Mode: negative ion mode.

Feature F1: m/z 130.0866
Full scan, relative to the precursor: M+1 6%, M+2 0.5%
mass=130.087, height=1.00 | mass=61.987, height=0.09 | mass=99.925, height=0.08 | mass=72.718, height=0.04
Composition C6H12NO2-; not identified further. A better scan would help confirm this. tR 3.6 min. Energy setting: 57.

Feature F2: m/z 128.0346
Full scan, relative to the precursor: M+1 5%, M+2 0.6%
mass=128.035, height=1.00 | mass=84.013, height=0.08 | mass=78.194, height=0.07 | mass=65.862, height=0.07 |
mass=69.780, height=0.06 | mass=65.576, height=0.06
Ion formula probably C5H6NO3-. A better scan would help confirm this. tR 3.6 min. Energy setting: 57.

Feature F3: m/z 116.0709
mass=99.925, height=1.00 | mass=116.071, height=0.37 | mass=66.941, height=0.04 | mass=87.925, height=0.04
Ion formula probably C5H10NO2-. The spectrum may be mixed. tR 3.6 min. Energy setting: 57.

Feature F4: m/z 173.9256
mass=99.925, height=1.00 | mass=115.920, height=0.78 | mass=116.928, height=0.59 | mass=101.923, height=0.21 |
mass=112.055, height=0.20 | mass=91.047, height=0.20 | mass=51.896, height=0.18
Likely metal adduct ion. Confidence 0.86. tR 3.6 min. Energy setting: 57.

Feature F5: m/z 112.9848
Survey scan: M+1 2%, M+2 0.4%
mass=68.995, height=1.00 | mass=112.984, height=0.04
[M-H]- of C2HF3O2, probably Trifluoroacetic acid, O=C(O)C(F)(F)F. Likely class: Carboxylic acids and derivatives. A better scan would help confirm this. Confidence 0.77. tR 3.6 min. Energy setting: 57.
Chance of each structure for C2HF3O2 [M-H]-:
- Trifluoroacetic acid, O=C(O)C(F)(F)F: 77%
- none of these: 23%
Peaks:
- 68.995: CF3- (loss of CO2)
- 112.984: C2F3O2- (precursor)

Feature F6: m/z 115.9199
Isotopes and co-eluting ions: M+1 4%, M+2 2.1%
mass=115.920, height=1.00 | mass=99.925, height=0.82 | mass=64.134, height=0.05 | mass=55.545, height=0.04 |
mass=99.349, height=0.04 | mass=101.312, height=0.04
Likely inorganic or metal-containing ion. A better scan would help confirm this. Confidence 0.78. tR 3.6 min. Energy setting: 57.

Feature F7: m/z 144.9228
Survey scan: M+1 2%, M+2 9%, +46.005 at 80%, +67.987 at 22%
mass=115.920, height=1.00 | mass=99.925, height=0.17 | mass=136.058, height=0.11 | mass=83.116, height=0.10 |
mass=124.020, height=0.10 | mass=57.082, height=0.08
Reads as iron adduct ion (FeC2HO4-). A better scan would help confirm this. Confidence 0.91. tR 3.6 min. Energy setting: 57.

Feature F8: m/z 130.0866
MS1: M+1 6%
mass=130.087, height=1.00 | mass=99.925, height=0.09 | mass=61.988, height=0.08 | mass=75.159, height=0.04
Ion formula probably C6H12NO2-. A better scan would help confirm this. tR 3.6 min. Energy setting: 57.

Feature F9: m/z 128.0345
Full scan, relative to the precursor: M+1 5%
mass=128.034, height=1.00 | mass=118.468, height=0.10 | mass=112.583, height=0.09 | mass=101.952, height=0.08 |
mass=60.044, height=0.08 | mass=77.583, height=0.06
Ion formula probably C5H6NO3-. A better scan would help confirm this. tR 3.6 min. Energy setting: 57.

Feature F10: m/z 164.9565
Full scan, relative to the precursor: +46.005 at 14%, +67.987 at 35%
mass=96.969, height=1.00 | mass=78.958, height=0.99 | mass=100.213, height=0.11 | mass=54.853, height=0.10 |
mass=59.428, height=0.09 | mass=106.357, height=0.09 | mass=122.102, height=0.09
Ion formula probably C2H3ClNaO5-. This ion alone may not settle the call. Confidence 0.63. tR 3.6 min. Energy setting: 57.
Peaks:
- 78.958: CClO2- (loss of CH3NaO3)
- 96.969: CH2ClO3- (loss of CHNaO2)

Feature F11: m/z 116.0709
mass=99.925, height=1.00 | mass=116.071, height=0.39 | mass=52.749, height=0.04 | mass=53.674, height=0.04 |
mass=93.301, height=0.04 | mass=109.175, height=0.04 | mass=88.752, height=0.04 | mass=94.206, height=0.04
Composition C5H10NO2-; not identified further. A better scan would help confirm this. The spectrum may be mixed. tR 3.7 min. Energy setting: 57.

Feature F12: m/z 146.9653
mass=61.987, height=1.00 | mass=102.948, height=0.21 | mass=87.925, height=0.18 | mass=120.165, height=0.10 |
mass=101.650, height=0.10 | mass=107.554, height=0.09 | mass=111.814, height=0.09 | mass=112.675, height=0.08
Likely inorganic or metal-containing ion. A better scan would help confirm this. Confidence 0.77. The spectrum may be mixed. tR 3.7 min. Energy setting: 57.

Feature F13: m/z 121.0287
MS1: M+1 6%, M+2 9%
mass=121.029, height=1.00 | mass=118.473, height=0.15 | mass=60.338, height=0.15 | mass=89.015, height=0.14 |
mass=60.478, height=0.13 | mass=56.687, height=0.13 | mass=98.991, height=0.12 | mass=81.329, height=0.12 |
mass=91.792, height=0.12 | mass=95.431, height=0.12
Ion formula probably C7H5O2-. May be an in-source fragment. Some main peaks are unassigned, so the spectrum may be mixed. tR 3.7 min. Energy setting: 57.

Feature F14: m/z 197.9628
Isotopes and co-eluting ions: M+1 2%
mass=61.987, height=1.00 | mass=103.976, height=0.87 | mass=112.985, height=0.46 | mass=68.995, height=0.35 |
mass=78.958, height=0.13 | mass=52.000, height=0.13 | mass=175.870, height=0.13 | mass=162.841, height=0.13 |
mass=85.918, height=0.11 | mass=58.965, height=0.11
Reads as salt cluster ion (C2NO5F3Na-). Confidence 0.97. tR 3.7 min. Energy setting: 57.

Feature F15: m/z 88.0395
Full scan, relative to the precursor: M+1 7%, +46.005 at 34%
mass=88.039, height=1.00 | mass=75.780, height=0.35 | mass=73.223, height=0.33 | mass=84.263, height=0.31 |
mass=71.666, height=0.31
Ion formula probably C3H6NO2-. May be an in-source fragment. Some main peaks are unassigned, so the spectrum may be mixed. tR 3.7 min. Energy setting: 57.

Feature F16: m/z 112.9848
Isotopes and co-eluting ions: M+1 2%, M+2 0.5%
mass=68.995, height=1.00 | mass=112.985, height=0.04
[M-H]- of C2HF3O2, probably Trifluoroacetic acid, O=C(O)C(F)(F)F. Likely class: Carboxylic acids and derivatives. A better scan would help confirm this. Confidence 0.77. tR 3.7 min. Energy setting: 57.
Chance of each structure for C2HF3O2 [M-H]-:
- Trifluoroacetic acid, O=C(O)C(F)(F)F: 77%
- none of these: 23%
Peaks:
- 68.995: CF3- (loss of CO2)
- 112.985: C2F3O2- (precursor)

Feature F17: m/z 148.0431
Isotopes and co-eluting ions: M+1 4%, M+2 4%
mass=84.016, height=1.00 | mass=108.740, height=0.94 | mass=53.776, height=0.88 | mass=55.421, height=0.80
Ion formula probably C5H8NO4-. The selected precursor is its M+2 isotope peak. tR 3.7 min. Energy setting: 57.

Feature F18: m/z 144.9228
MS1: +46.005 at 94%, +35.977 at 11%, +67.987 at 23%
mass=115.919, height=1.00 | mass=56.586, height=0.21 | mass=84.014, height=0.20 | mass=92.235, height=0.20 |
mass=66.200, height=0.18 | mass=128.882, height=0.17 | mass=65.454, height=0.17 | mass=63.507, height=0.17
Reads as iron adduct ion (FeC2HO4-). A better scan would help confirm this. Confidence 0.91. tR 3.7 min. Energy setting: 57.

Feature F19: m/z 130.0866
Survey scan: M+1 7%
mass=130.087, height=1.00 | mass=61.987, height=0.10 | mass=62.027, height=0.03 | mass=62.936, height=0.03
Ion formula probably C6H12NO2-. tR 3.7 min. Energy setting: 57.

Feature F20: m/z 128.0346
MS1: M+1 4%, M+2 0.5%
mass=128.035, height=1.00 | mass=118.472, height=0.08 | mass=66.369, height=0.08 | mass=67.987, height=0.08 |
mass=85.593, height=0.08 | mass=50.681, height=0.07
Ion formula probably C5H6NO3-. A better scan would help confirm this. tR 3.7 min. Energy setting: 57.

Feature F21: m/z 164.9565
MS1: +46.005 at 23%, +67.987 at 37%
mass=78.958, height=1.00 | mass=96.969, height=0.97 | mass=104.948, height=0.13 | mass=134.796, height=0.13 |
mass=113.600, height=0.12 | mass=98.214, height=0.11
Ion formula probably C2H3ClNaO5-. This ion alone may not settle the call. Confidence 0.64. tR 3.7 min. Energy setting: 57.
Peaks:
- 78.958: CClO2- (loss of CH3NaO3)
- 96.969: CH2ClO3- (loss of CHNaO2)

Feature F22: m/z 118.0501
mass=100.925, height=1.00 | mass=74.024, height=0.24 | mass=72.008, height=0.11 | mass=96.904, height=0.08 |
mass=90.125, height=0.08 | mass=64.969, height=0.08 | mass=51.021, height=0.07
Composition C4H8NO3-; not identified further. A better scan would help confirm this. The spectrum may be mixed. tR 3.7 min. Energy setting: 57.

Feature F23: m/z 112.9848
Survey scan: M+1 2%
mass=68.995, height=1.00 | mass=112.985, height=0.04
[M-H]- of C2HF3O2, probably Trifluoroacetic acid, O=C(O)C(F)(F)F. Likely class: Carboxylic acids and derivatives. A better scan would help confirm this. Confidence 0.77. tR 3.8 min. Energy setting: 57.
Chance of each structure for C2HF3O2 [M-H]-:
- Trifluoroacetic acid, O=C(O)C(F)(F)F: 77%
- none of these: 23%
Peaks:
- 68.995: CF3- (loss of CO2)
- 112.985: C2F3O2- (precursor)

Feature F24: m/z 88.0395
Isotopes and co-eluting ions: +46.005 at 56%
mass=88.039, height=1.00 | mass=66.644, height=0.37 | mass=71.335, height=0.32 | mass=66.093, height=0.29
Ion formula probably C3H6NO2-. May be an in-source fragment. tR 3.8 min. Energy setting: 57.

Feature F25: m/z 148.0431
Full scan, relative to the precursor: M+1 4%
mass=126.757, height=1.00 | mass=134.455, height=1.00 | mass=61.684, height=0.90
Ion formula probably C5H8NO4-. The selected precursor is its M+2 isotope peak. tR 3.8 min. Energy setting: 57.

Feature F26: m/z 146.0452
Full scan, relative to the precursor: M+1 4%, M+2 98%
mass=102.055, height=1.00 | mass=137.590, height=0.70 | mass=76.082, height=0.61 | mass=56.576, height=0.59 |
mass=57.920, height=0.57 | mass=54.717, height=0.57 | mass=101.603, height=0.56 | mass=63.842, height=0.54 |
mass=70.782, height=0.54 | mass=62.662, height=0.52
Ion C5H8NO4-, likely [M-H]- of C5H9NO4; structure open. Some main peaks are unassigned, so the spectrum may be mixed. tR 3.8 min. Energy setting: 57.

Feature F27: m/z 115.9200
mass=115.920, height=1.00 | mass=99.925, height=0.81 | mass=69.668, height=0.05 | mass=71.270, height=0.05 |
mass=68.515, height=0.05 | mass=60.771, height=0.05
Likely inorganic or metal-containing ion. A better scan would help confirm this. Confidence 0.78. The spectrum may be mixed. tR 3.8 min. Energy setting: 57.

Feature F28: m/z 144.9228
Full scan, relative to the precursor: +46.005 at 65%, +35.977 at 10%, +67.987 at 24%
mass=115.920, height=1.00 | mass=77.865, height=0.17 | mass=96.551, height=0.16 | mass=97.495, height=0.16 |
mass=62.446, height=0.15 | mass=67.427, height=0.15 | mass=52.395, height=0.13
Reads as iron adduct ion (FeC2HO4-). A better scan would help confirm this. Confidence 0.91. tR 3.8 min. Energy setting: 57.

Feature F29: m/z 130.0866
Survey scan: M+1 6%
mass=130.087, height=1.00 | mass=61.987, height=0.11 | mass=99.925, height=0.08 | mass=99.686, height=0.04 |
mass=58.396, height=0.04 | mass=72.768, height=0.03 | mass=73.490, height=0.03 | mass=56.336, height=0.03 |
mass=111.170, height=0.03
Ion formula probably C6H12NO2-. A better scan would help confirm this. tR 3.8 min. Energy setting: 57.

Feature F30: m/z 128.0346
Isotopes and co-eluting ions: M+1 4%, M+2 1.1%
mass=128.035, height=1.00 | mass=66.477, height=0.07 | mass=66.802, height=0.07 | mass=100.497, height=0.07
Ion formula probably C5H6NO3-. A better scan would help confirm this. tR 3.8 min. Energy setting: 57.

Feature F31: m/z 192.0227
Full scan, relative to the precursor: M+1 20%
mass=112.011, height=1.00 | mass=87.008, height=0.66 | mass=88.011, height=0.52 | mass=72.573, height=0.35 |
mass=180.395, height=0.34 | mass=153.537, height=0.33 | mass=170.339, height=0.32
Composition C6H7O7-; not identified further. The selected precursor is its M+1 isotope peak. tR 3.8 min. Energy setting: 57.

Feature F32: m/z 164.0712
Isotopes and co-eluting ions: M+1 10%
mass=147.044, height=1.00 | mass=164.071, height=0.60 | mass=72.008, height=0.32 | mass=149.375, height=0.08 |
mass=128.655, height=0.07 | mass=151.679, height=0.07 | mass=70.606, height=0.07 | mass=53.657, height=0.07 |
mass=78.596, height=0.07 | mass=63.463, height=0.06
Best structure, with high confidence: Phenylalanine, NC(Cc1ccccc1)C(=O)O (C9H11NO2, [M-H]-). Likely class: Carboxylic acids and derivatives. Confidence 0.97. tR 3.8 min. Energy setting: 57.
Chance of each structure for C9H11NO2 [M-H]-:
- Phenylalanine, NC(Cc1ccccc1)C(=O)O: 97%
- none of these: 3%
Peaks:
- 72.008: C2H2NO2- (loss of C7H8)
- 147.044: C9H7O2- (loss of NH3)
- 164.071: C9H10NO2- (precursor)

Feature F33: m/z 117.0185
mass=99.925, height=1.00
Composition C4H5O4-; not identified further. The spectrum may be mixed. tR 3.8 min. Energy setting: 57.

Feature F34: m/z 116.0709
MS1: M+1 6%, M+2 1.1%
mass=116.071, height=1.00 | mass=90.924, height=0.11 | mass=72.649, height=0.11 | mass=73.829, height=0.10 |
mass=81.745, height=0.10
Composition C5H10NO2-; not identified further. A better scan would help confirm this. tR 3.8 min. Energy setting: 57.

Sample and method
Mass spectrometer: Thermo Q Exactive HF hybrid Orbitrap
Treatment: Dicyclominehydrochloride
Dose: 20 µM
Run type: medium control
Material: bacterial growth medium
Medium: Brain Heart Infusion
Title: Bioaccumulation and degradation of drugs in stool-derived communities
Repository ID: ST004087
